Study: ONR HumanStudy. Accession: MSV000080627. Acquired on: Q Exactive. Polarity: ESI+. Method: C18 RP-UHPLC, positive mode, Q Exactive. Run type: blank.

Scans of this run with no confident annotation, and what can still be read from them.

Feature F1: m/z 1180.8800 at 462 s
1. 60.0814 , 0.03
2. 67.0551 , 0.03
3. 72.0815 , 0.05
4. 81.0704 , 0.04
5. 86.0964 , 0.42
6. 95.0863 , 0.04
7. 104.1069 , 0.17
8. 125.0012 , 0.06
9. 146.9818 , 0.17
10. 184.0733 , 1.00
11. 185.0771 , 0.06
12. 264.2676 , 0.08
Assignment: No formula scored well. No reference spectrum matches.

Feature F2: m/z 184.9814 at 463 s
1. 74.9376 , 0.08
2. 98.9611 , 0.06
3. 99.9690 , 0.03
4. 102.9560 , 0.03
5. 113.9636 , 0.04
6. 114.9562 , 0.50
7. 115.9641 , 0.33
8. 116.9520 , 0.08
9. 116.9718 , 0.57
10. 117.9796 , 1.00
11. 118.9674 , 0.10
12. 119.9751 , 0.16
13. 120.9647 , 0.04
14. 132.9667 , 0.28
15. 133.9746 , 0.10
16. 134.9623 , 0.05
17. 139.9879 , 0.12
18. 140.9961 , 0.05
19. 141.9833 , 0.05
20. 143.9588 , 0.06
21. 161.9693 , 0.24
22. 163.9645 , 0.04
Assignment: Likely inorganic or metal-containing ion. (p = 0.80)

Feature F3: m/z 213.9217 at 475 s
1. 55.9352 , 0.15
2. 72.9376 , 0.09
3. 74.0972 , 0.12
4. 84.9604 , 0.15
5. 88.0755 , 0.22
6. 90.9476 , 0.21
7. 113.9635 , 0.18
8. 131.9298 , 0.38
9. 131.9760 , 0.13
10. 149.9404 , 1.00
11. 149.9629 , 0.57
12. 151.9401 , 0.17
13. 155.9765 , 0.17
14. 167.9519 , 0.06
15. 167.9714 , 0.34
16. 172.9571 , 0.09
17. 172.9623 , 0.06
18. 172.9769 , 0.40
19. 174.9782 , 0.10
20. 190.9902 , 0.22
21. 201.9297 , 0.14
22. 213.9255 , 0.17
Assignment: Likely inorganic or metal-containing ion. (p = 0.80)
